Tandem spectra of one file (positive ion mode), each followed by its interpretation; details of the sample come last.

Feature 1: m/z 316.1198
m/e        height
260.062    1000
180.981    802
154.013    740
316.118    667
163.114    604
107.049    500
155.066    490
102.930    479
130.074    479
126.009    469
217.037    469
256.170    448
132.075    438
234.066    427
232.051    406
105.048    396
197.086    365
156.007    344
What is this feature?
Composition C17H19ClN3O+; not identified further. Much of the strong signal is not assigned to this ion. RT 0.7 min.

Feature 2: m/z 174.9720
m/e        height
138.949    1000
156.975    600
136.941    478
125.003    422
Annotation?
Likely inorganic or metal-containing ion. This scan alone may not settle the call. RT 1.1 min.

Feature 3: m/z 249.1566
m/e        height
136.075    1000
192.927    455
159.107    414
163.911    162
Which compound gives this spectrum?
Composition C12H22N2NaO2+; not identified further. This scan alone may not settle the call. Much of the strong signal is not assigned to this ion. RT 2.5 min.

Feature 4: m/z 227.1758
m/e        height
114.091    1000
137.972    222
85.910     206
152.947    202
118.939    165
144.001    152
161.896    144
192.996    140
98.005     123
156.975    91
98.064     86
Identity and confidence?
Composition C12H23N2O2+; not identified further. This scan alone may not settle the call. Much of the strong signal is not assigned to this ion. RT 2.6 min.

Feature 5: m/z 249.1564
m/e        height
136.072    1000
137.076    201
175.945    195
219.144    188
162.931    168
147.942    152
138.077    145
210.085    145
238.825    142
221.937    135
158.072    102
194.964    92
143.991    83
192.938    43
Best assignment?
Composition C12H22N2NaO2+; not identified further. This scan alone may not settle the call. RT 2.6 min.

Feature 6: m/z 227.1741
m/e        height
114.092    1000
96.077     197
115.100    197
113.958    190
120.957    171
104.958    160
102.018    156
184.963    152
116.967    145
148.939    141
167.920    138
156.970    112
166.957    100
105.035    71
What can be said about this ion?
Composition C12H23N2O2+; not identified further. This scan alone may not settle the call. Much of the strong signal is not assigned to this ion. RT 2.6 min.

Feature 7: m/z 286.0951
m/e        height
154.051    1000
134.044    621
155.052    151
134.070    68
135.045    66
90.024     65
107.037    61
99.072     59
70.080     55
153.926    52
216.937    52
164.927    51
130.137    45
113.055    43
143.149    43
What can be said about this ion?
[M+H]+ of C10H12FN5O4; best candidate, uncertain: Fludarabine, Nc1nc(F)nc2c1ncn2C1OC(CO)C(O)C1O. Likely class: Purine nucleosides. RT 2.7 min.
Ranked candidates for C10H12FN5O4 [M+H]+: Fludarabine, Nc1nc(F)nc2c1ncn2C1OC(CO)C(O)C1O 0.66; Nc1nc(F)nc2c1ncn2C1(CO)OCC(O)C1O 0.06; OCC1OC(Nc2nc(F)nc3nc[nH]c23)C(O)C1O 0.06; none of these 0.22
Assigned peaks: 134.070: C7H8N3+ loss of C3H5FN2O4; 154.051: C5H5FN5+ loss of C5H8O4

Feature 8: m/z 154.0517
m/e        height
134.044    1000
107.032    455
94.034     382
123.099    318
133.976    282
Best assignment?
C5H4FN5, seen as [M+H]+; assigned to 2-Fluoroadenine, Nc1nc(F)nc2nc[nH]c12. Much of the strong signal is not assigned to this ion. RT 2.7 min.

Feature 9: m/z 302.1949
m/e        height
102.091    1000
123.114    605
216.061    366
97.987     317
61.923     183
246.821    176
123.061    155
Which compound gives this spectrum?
Composition C15H28NO5+; not identified further. This scan alone may not settle the call. Much of the strong signal is not assigned to this ion. RT 2.7 min.

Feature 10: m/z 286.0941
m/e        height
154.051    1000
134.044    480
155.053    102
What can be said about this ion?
[M+H]+ of C10H12FN5O4; best candidate, uncertain: Fludarabine, Nc1nc(F)nc2c1ncn2C1OC(CO)C(O)C1O. Likely class: Purine nucleosides. RT 2.7 min.
Ranked candidates for C10H12FN5O4 [M+H]+: Fludarabine, Nc1nc(F)nc2c1ncn2C1OC(CO)C(O)C1O 0.68; Nc1nc(F)nc2c1ncn2C1(CO)OCC(O)C1O 0.06; OCC1OC(Nc2nc(F)nc3nc[nH]c23)C(O)C1O 0.06; none of these 0.20

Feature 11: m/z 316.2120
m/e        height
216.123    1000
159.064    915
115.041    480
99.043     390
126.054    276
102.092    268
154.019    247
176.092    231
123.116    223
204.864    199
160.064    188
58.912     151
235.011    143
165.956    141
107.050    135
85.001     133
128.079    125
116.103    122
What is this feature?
Likely formula C16H29NO5 ([M+H]+, ion C16H30NO5+). RT 2.9 min.
Ranked candidates for C16H29NO5 [M+H]+: COC(=O)CCC(=O)OCCN1C(C)(C)CC(O)CC1(C)C 0.44; COC(=O)CCC(=O)OCCN1C(C)(C)CCC(O)C1(C)C 0.07; C=C(CC(=O)OC)OOCCN1C(C)(C)CC(O)CC1(C)C 0.04; none of these 0.45
Assigned peaks: 99.043: C5H7O2+; 102.092: C5H12NO+; 107.050: C7H7O+; 123.116: C9H15+ loss of C7H15NO5; 126.054: C6H8NO2+ loss of C10H22O3; 159.064: C7H11O4+ loss of C9H19NO; 176.092: C7H14NO4+ loss of C9H16O; 216.123: C10H18NO4+ loss of C6H12O

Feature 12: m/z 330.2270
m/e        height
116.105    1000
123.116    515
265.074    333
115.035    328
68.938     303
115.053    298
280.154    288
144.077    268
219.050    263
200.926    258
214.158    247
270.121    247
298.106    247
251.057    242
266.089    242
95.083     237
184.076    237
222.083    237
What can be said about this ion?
Composition C17H32NO5+; not identified further. This scan alone may not settle the call. Much of the strong signal is not assigned to this ion. RT 3.1 min.

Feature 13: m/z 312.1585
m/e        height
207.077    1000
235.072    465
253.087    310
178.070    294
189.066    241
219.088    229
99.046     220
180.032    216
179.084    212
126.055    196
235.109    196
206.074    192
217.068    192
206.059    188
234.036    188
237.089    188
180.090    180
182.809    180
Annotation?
Composition C19H22NO3+; not identified further. Much of the strong signal is not assigned to this ion. RT 3.1 min.

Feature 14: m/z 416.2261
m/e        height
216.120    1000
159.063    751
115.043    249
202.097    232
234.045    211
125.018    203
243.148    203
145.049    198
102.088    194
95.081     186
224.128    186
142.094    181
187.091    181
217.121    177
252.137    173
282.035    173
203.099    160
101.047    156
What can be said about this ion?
Likely formula C20H33NO8 ([M+H]+, ion C20H34NO8+). This scan alone may not settle the call. RT 3.2 min.
Ranked candidates for C20H33NO8 [M+H]+: COC(=O)CCC(=O)OCCN1C(C)(C)CC(OC(=O)CCC(=O)O)CC1(C)C (in silico) 0.14; none of these 0.86
Assigned peaks: 145.049: C6H9O4+; 159.063: C7H11O4+; 216.120: C10H18NO4+; 224.128: C12H18NO3+ loss of C8H16O5; 252.137: C17H18NO+ loss of C3H16O7

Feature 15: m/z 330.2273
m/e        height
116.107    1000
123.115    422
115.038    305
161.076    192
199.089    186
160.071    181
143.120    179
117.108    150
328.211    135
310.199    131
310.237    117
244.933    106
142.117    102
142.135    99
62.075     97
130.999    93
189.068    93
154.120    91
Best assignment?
Likely formula C17H31NO5 ([M+H]+, ion C17H32NO5+). This scan alone may not settle the call. RT 3.2 min.
Assigned peaks: 115.038: C5H7O3+; 116.107: C6H14NO+; 123.115: C9H15+; 154.120: C9H16NO+ loss of C8H16O4

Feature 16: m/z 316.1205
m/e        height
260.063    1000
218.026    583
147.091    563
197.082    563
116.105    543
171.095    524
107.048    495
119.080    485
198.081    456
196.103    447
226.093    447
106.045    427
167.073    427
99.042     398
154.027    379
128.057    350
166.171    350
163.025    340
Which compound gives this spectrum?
Best ion formula, uncertain: C17H19ClN3O+. This scan alone may not settle the call. RT 3.2 min.

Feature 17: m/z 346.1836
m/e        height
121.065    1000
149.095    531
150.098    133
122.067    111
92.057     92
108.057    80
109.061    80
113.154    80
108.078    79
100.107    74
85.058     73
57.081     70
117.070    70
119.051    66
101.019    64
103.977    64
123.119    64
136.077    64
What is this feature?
Best ion formula, uncertain: C16H28NO7+. RT 3.4 min.
Assigned peaks: 117.070: C9H9+; 121.065: C8H9O+; 136.077: C8H10NO+; 149.095: C10H13O+ loss of C6H15NO6

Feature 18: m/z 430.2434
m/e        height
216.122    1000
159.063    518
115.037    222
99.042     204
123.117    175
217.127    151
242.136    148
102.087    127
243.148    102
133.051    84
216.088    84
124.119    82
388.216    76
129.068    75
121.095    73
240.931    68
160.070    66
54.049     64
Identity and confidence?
Likely COC(=O)CCC(=O)OCCN1C(C)(C)CC(OC(=O)CCC(=O)OC)CC1(C)C (C21H35NO8, [M+H]+). RT 3.4 min.
Ranked candidates for C21H35NO8 [M+H]+: COC(=O)CCC(=O)OCCN1C(C)(C)CC(OC(=O)CCC(=O)OC)CC1(C)C 0.74; none of these 0.26
Assigned peaks: 115.037: C5H7O3+ (piece *C(=O)CCC(=O)OC); 123.117: C9H15+; 129.068: C10H9+; 159.063: C7H11O4+ (piece *CCOC(=O)CCC(=O)OC); 216.088: C9H14NO5+; 216.122: C10H18NO4+; 242.136: C12H20NO4+ loss of C9H16O4

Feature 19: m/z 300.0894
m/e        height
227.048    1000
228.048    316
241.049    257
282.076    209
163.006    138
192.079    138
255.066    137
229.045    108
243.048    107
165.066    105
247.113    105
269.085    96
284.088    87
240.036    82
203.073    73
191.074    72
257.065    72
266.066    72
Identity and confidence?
[M+H]+ of C16H14ClN3O; best candidate, uncertain: Chlordiazepoxide, CNC1=Nc2ccc(Cl)cc2C(c2ccccc2)=[N+]([O-])C1. Likely class: Benzodiazepines. RT 3.6 min.
Ranked candidates for C16H14ClN3O [M+H]+: Chlordiazepoxide, CNC1=Nc2ccc(Cl)cc2C(c2ccccc2)=[N+]([O-])C1 0.52; none of these 0.48
Assigned peaks: 163.006: C8H4ClN2+ loss of C8H11NO; 192.079: C14H10N+ loss of C2H5ClN2O; 241.049: C14H10ClN2+ loss of C2H5NO; 255.066: C15H12ClN2+ loss of CH3NO; 282.076: C16H13ClN3+ loss of H2O

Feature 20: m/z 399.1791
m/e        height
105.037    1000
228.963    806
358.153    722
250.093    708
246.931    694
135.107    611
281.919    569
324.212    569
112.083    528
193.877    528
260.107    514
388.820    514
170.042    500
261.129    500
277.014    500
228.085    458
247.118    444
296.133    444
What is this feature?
Best ion formula, uncertain: C19H23N6O4+. RT 3.6 min.

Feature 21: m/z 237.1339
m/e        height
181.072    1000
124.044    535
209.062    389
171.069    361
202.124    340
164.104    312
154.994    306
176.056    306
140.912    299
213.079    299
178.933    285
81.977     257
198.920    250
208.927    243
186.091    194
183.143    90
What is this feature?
Best ion formula, uncertain: C11H17N4O2+. This scan alone may not settle the call. Much of the strong signal is not assigned to this ion. RT 3.8 min.

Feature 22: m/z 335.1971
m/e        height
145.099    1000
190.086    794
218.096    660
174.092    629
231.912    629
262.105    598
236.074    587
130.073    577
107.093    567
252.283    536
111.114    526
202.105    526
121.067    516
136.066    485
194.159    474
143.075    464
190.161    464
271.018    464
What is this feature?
Likely Nitrocaramiphen, CCN(CC)CCOC(=O)C1(c2ccc([N+](=O)[O-])cc2)CCCC1 (C18H26N2O4, [M+H]+). Much of the strong signal is not assigned to this ion. RT 3.8 min.

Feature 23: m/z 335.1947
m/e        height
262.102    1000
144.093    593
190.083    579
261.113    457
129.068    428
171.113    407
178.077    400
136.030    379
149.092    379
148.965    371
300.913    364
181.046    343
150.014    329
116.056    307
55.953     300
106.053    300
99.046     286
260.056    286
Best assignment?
Best ion formula, uncertain: C18H27N2O4+. This scan alone may not settle the call. RT 3.8 min.

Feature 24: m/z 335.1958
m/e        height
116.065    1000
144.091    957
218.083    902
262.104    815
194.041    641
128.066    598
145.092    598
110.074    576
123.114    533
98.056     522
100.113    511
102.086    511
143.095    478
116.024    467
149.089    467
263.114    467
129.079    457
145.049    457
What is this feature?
Best ion formula, uncertain: C18H27N2O4+. Much of the strong signal is not assigned to this ion. RT 3.9 min.

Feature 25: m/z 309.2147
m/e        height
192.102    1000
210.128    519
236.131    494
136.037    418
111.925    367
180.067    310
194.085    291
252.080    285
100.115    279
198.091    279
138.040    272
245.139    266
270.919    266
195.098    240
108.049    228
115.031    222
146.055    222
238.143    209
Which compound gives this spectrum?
Likely Oxybuprocaine, CCCCOc1cc(C(=O)OCCN(CC)CC)ccc1N or a close isomer (C17H28N2O3, [M+H]+). Much of the strong signal is not assigned to this ion. RT 3.9 min.

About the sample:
Mass spectrometer: maXis
Run type: standard
Extract: methanol
Dose: 10 µM
Study: NIH Pharmacologically Active Library
Accession: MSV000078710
